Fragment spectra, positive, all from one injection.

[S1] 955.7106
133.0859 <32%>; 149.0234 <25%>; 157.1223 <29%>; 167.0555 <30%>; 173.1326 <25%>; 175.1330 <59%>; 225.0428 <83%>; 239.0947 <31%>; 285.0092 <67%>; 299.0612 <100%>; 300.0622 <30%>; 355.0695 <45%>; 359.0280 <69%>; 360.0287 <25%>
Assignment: Reads as siloxane background ion. Estimated probability 0.95. Retention 3867 s.

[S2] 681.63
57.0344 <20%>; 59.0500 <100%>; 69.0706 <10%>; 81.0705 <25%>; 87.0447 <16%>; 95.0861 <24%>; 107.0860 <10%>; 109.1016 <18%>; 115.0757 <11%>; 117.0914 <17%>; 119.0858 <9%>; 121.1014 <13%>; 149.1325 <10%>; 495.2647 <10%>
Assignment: Fragments with one fitting formula: 121.1014 C9H13+, 119.0858 C9H11+, 117.0914 C6H13O2+, 115.0757 C6H11O2+, 109.1016 C8H13+, 107.0860 C8H11+, 95.0861 C7H11+, 87.0447 C4H7O2+, 81.0705 C6H9+, 69.0706 C5H9+, 59.0500 C3H7O+, 57.0344 C3H5O+. Retention 3870 s.

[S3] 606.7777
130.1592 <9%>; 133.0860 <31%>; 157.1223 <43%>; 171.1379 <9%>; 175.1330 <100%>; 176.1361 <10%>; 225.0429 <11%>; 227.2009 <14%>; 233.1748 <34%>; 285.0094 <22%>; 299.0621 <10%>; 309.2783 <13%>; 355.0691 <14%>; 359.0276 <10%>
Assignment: Fragments with one fitting formula: 130.1592 C8H20N+. Retention 3870 s.

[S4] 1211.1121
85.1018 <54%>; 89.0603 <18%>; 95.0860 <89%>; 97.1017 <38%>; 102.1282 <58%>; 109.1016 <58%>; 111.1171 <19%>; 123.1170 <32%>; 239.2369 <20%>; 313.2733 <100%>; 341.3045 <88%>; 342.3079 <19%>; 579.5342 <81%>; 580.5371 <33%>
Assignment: Fragments with one fitting formula: 123.1170 C9H15+, 111.1171 C8H15+, 109.1016 C8H13+, 102.1282 C6H16N+, 97.1017 C7H13+, 95.0860 C7H11+, 89.0603 C4H9O2+, 85.1018 C6H13+. Retention 3870 s.

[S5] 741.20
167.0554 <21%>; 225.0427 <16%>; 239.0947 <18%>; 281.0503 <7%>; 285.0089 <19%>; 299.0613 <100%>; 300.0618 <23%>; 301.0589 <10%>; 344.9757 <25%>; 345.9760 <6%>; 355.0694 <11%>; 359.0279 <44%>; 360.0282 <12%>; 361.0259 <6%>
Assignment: Reads as siloxane background ion. Estimated probability 0.95. Retention 3871 s.

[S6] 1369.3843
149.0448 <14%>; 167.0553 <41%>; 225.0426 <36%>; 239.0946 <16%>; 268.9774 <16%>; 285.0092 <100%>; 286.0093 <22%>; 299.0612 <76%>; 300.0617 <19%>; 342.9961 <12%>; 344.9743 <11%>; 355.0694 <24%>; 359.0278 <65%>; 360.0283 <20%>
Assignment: Reads as siloxane background ion. Estimated probability 0.95. Retention 3872 s.

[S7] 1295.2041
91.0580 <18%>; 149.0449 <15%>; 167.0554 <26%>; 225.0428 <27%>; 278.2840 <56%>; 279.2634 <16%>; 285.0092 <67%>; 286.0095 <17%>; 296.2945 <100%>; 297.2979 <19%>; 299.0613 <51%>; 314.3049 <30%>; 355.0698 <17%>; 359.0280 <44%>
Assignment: Not annotated. Retention 3873 s.

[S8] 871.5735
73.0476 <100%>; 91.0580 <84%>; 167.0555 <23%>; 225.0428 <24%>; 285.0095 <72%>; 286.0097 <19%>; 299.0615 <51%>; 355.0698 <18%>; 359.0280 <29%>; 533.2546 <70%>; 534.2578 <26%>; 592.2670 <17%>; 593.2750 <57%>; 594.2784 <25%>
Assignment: Reads as siloxane background ion. Estimated probability 0.95. Retention 3875 s.

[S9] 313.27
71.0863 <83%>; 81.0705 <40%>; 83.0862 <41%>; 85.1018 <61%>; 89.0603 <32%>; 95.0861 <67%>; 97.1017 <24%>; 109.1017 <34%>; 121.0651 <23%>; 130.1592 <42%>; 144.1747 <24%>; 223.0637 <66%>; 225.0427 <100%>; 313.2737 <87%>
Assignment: Fragments with one fitting formula: 109.1017 C8H13+, 97.1017 C7H13+, 95.0861 C7H11+, 89.0603 C4H9O2+, 85.1018 C6H13+, 83.0862 C6H11+, 81.0705 C6H9+, 71.0863 C5H11+. Retention 3875 s.

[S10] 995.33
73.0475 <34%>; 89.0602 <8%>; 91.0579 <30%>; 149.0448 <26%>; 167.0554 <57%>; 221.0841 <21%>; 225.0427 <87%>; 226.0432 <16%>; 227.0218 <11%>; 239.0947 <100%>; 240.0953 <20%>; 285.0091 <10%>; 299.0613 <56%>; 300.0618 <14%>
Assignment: Reads as siloxane background ion. Estimated probability 0.95. Retention 3876 s.

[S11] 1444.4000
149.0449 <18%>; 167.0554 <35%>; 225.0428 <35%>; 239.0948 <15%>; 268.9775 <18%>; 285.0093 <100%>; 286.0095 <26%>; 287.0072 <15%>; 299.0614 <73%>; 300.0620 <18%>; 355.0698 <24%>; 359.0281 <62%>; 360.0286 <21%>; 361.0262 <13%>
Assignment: Reads as siloxane background ion. Estimated probability 0.95. Retention 3878 s.

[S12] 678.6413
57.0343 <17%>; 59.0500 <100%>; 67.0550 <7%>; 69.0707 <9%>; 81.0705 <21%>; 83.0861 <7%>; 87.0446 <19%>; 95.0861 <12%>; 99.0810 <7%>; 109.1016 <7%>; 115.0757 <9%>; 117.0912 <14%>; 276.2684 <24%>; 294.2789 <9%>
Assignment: Fragments with one fitting formula: 117.0912 C6H13O2+, 115.0757 C6H11O2+, 109.1016 C8H13+, 99.0810 C6H11O+, 95.0861 C7H11+, 87.0446 C4H7O2+, 83.0861 C6H11+, 81.0705 C6H9+, 69.0707 C5H9+, 67.0550 C5H7+, 59.0500 C3H7O+, 57.0343 C3H5O+. Retention 3878 s.

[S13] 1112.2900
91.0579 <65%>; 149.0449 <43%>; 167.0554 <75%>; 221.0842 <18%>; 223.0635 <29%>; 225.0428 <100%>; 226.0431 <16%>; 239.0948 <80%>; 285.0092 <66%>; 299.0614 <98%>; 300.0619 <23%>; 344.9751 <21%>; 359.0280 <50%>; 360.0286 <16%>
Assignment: Reads as siloxane background ion. Estimated probability 0.95. Retention 3879 s.

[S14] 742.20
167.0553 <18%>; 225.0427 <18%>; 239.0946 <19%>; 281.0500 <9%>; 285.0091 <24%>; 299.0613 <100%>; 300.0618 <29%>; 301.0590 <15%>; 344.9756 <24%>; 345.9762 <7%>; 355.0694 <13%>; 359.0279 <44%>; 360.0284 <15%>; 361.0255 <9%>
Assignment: Reads as siloxane background ion. Estimated probability 0.95. Retention 3883 s.

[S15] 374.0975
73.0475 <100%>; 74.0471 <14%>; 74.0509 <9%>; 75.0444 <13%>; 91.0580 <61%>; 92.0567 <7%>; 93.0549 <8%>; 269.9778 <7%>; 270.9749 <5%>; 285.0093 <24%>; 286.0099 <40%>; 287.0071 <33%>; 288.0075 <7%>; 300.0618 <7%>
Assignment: Reads as metal adduct ion. Estimated probability 0.53. Retention 3884 s.

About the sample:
Organism or sample type: Theonella swinhoei
MS platform: Q Exactive
Preparation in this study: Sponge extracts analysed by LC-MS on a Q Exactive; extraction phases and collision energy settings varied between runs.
Study design: Extracts of Theonella swinhoei (white chemotype) sponges from Israel and Japan were analysed by LC-MS to study production of theonellamide peptides. Runs cover whole sponge, separated cell fractions and different extraction or acquisition settings.
Study: Theonella swinhoei (white chemotype)
